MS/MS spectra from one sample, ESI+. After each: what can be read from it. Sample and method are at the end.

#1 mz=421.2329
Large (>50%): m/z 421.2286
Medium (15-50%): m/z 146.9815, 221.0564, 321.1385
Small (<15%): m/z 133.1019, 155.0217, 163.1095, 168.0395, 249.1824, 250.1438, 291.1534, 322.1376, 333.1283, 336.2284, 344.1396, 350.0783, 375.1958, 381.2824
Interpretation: The ion is C18H39NaO7P+. Observed at 19.5 min.

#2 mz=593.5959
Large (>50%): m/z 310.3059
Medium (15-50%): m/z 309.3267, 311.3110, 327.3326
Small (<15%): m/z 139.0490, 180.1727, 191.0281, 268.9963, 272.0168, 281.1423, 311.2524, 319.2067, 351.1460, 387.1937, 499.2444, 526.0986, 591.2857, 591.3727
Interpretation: Ion formula probably C38H77N2O2+. Some main peaks are unassigned, so the spectrum may be mixed. Observed at 19.5 min.

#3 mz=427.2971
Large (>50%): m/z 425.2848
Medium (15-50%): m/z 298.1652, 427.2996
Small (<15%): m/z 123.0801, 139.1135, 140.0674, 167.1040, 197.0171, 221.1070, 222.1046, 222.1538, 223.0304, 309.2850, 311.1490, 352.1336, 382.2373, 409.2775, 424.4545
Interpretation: Mass differences fit C2H7N to 382.2373. Small ions: 139.1135 C9H15O+. No formula scored well. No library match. Observed at 20.0 min.

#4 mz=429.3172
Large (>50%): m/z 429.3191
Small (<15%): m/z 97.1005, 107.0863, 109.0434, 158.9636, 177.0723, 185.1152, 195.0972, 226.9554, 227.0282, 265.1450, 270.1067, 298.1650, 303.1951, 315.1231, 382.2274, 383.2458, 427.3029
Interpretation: Small ions: 107.0863 C8H11+, 97.1005 C7H13+. No formula scored well. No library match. Observed at 20.0 min.

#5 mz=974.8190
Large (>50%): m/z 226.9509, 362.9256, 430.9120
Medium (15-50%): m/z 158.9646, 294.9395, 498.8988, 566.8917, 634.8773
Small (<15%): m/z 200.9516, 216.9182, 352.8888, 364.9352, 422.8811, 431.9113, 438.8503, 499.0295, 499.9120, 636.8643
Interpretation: Likely salt cluster ion: C14H14O28Na15+. Estimated probability 0.65. Observed at 20.3 min.

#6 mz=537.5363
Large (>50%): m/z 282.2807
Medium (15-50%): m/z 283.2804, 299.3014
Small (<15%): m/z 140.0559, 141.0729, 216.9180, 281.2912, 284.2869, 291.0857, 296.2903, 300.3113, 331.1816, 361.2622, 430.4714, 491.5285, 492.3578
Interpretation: [M+H]+ of C34H68N2O2; a weak lead is N-[2-(hexadecanoylamino)ethyl]hexadecanamide, CCCCCCCCCCCCCCCC(=O)NCCNC(=O)CCCCCCCCCCCCCCC or something close to it. A better scan would help confirm this. Estimated probability 0.67. Observed at 20.4 min.
Ranked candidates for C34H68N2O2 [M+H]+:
- 0.67 N-[2-(hexadecanoylamino)ethyl]hexadecanamide, CCCCCCCCCCCCCCCC(=O)NCCNC(=O)CCCCCCCCCCCCCCC
- 0.33 none of these
Peak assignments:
- m/z 282.2807 C18H36NO+

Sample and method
Species named by the depositors: Colostethus panamansis
MS platform: maXis
Sample metadata: setting: ventral skin; medium: R2A broth; extract: ethyl acetate
Study: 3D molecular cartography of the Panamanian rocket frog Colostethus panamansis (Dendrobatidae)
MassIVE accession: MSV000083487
